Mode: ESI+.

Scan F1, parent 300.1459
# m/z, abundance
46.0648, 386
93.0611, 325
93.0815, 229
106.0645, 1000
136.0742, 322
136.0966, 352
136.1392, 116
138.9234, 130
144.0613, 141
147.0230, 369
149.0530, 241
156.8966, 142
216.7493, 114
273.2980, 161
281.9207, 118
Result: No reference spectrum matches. Candidate ion formulas, none certain: C14H22NO6+, score 0.28. Low-mass fragments fit 136.0966 C5H14NO3+, 106.0645 C7H8N+, 46.0648 C2H8N+. It comes off at 7.6 min.

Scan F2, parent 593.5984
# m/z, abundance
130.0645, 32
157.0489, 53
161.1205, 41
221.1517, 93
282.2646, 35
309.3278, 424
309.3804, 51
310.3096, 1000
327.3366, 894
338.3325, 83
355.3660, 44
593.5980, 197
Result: [M+H]+ of C38H76N2O2; a weak lead is CCCCCCCCCCCCCCCCCC(=O)NCCNC(=O)CCCCCCCCCCCCCCCCC or something close to it. Likely class: Fatty Acyls. It comes off at 7.6 min.
Candidates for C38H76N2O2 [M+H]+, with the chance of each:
  CCCCCCCCCCCCCCCCCC(=O)NCCNC(=O)CCCCCCCCCCCCCCCCC: 51%
  not listed: 49%
Assigned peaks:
  m/z 593.5980 C38H77N2O2+ precursor
  m/z 327.3366 C20H43N2O+
  m/z 310.3096 C20H40NO+
  m/z 309.3278 C20H41N2+

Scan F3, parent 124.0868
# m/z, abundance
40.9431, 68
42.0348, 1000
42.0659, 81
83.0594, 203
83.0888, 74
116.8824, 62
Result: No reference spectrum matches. Candidate ion formulas, none certain: C6H10N3+, score 0.16. Low-mass fragments fit 42.0348 C2H4N+. It comes off at 7.6 min.

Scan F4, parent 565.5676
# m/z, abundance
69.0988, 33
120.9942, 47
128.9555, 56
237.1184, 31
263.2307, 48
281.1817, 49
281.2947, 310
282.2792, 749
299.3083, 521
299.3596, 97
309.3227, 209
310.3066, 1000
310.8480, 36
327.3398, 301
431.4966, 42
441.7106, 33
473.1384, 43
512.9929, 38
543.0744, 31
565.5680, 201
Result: Tentative composition C36H73N2O2+. This scan alone may not settle the call. It comes off at 7.8 min.

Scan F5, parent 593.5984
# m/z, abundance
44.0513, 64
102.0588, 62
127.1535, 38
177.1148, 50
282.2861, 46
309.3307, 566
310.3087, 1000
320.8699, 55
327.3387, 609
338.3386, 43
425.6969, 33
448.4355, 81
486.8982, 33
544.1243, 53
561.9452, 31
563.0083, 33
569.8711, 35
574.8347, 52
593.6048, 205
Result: Tentative composition C38H77N2O2+. This scan alone may not settle the call. It comes off at 7.8 min.

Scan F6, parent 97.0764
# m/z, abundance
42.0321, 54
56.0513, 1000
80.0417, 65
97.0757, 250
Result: Tentative composition C5H9N2+. Some main peaks are unassigned, so the spectrum may be mixed. It comes off at 7.8 min.

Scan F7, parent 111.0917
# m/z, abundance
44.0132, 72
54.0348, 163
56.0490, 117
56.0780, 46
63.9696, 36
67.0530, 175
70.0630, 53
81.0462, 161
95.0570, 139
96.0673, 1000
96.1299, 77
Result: Composition C6H11N2+; not identified further. It comes off at 7.8 min.

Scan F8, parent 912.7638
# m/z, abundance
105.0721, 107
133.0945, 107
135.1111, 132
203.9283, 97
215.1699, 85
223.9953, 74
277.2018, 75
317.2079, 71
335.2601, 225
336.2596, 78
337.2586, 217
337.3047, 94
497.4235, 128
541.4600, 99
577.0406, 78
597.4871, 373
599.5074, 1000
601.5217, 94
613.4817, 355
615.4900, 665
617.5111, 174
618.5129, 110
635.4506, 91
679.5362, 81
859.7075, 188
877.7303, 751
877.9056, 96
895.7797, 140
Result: Tentative composition C57H102NO7+. This scan alone may not settle the call. It comes off at 7.8 min.
Assigned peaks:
  m/z 877.7303 C57H97O6+ loss of H2O + NH3
  m/z 618.5129 C38H68NO5+
  m/z 617.5111 C39H69O5+
  m/z 615.4900 C38H65NO5+•
  m/z 613.4817 C39H65O5+
  m/z 601.5217 C39H69O4+
  m/z 599.5074 C39H67O4+
  m/z 597.4871 C39H65O4+
  m/z 541.4600 C36H61O3+
  m/z 337.2586 C17H37O6+
  m/z 335.2601 C21H35O3+
  m/z 277.2018 C14H29O5+

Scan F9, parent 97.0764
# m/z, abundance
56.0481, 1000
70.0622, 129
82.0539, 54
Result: Tentative composition C5H9N2+. This scan alone may not settle the call. It comes off at 7.9 min.

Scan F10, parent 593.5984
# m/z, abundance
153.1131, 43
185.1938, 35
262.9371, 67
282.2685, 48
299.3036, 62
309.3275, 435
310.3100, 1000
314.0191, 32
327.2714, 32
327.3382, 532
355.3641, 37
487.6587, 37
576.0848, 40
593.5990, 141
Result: Tentative composition C38H77N2O2+. The call may need more than this one scan. It comes off at 7.9 min.
Candidates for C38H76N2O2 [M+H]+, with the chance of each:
  CCCCCCCCCCCCCCCCCC(=O)NCCNC(=O)CCCCCCCCCCCCCCCCC: 47%
  not listed: 53%
Assigned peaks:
  m/z 593.5990 C38H77N2O2+ precursor
  m/z 327.3382 C20H43N2O+
  m/z 310.3100 C20H40NO+
  m/z 309.3275 C20H41N2+

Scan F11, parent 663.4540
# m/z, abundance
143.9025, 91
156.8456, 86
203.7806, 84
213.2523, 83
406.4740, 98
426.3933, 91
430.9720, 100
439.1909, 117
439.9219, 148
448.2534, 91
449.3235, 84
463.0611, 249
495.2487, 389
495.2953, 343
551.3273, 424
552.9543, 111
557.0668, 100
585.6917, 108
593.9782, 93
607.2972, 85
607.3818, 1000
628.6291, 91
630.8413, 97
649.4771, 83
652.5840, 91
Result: Tentative composition C42H64O4P+. Some main peaks are unassigned, so the spectrum may be mixed. It comes off at 8.0 min.

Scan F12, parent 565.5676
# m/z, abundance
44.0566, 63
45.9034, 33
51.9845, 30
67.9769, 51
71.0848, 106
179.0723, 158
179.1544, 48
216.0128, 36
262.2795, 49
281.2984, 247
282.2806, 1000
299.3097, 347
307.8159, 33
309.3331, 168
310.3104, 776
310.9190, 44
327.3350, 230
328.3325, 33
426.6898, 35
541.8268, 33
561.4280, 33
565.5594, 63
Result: Ion C36H73N2O2+, likely [M+H]+ of C36H72N2O2; structure open. This scan alone may not settle the call. It comes off at 8.1 min.
Candidates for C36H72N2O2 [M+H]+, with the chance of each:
  N-[2-(hexadecanoylamino)ethyl]octadecanamide, CCCCCCCCCCCCCCCCCC(=O)NCCNC(=O)CCCCCCCCCCCCCCC: 32%
  N-[4-(hexadecanoylamino)butyl]hexadecanamide, CCCCCCCCCCCCCCCC(=O)NCCCCNC(=O)CCCCCCCCCCCCCCC: 17%
  not listed: 51%
Assigned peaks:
  m/z 310.3104 C20H40NO+
  m/z 282.2806 C18H36NO+
  m/z 179.1544 C11H19N2+
  m/z 71.0848 C5H11+

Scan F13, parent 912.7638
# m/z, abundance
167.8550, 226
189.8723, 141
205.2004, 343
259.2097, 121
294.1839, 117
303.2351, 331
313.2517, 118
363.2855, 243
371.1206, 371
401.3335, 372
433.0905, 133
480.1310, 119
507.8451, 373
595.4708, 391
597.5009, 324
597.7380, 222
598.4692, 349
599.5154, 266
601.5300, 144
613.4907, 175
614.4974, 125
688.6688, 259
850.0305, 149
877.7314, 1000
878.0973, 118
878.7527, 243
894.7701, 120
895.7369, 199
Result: Tentative composition C57H102NO7+. This scan alone may not settle the call. It comes off at 8.1 min.

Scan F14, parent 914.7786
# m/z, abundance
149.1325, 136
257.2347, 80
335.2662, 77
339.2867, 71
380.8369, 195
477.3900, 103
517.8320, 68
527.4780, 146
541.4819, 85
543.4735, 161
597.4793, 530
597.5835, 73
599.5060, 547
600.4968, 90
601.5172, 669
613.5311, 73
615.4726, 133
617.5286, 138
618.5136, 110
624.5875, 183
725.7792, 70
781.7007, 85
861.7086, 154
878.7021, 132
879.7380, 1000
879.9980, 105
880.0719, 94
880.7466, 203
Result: Tentative composition C57H104NO7+. It comes off at 8.3 min.

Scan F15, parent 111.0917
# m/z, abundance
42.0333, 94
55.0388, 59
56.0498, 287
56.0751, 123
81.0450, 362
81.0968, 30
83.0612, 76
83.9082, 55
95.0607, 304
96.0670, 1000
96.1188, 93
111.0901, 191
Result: Composition C6H11N2+; not identified further. It comes off at 8.4 min.

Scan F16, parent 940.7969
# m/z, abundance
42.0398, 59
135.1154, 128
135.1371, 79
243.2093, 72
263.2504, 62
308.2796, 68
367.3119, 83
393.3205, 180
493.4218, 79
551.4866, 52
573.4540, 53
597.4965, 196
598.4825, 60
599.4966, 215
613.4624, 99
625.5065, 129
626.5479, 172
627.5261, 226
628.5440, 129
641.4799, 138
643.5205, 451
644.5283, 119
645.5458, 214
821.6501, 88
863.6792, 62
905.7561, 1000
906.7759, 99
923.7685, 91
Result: Tentative composition C59H106NO7+. It comes off at 8.4 min.
Assigned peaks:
  m/z 923.7685 C59H103O7+ loss of NH3
  m/z 905.7561 C59H101O6+ loss of H2O + NH3
  m/z 645.5458 C41H73O5+
  m/z 644.5283 C40H70NO5+
  m/z 643.5205 C40H69NO5+•
  m/z 641.4799 C40H65O6+
  m/z 628.5440 C41H72O4+•
  m/z 627.5261 C40H69NO4+•
  m/z 625.5065 C37H69O7+
  m/z 598.4825 C38H64NO4+
  m/z 573.4540 C36H61O5+
  m/z 551.4866 C38H63O2+
  m/z 393.3205 C21H45O6+

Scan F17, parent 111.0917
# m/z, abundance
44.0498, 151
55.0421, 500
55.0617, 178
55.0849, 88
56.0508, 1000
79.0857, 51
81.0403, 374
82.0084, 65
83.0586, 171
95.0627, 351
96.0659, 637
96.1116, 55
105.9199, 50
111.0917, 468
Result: Composition C6H11N2+; not identified further. This scan alone may not settle the call. It comes off at 8.5 min.

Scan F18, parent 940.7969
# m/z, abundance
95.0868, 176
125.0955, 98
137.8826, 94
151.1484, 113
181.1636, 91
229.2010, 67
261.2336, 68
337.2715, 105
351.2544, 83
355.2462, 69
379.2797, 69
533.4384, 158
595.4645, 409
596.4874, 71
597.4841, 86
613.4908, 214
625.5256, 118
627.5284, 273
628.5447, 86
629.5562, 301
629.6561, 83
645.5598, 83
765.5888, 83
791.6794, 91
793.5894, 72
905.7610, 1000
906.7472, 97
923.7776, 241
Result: Tentative composition C59H106NO7+. This scan alone may not settle the call. It comes off at 8.6 min.
Assigned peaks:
  m/z 905.7610 C59H101O6+ loss of H2O + NH3
  m/z 791.6794 C49H91O7+
  m/z 596.4874 C35H66NO6+
  m/z 533.4384 C30H61O7+
  m/z 355.2462 C20H35O5+
  m/z 351.2544 C21H35O4+
  m/z 151.1484 C11H19+
  m/z 125.0955 C8H13O+

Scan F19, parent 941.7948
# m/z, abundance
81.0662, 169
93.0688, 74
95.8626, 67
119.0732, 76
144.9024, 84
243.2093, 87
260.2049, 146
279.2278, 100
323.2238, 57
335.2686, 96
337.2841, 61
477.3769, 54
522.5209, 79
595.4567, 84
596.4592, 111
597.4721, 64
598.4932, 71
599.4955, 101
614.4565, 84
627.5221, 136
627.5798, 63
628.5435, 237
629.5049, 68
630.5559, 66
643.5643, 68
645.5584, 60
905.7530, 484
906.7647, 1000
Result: Tentative composition C59H106NO7+. What was isolated is the M+1 isotope of that ion. It comes off at 8.6 min.

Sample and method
Species: Arabidopsis thaliana
This injection: genotype: transgenic line 111 (introduced gene); method: Q-TOF positive MS/MS
Title: Metabolomics Workbench ST000320 - GNPS - Single treatment gene impact on Arabidopsis metabolites
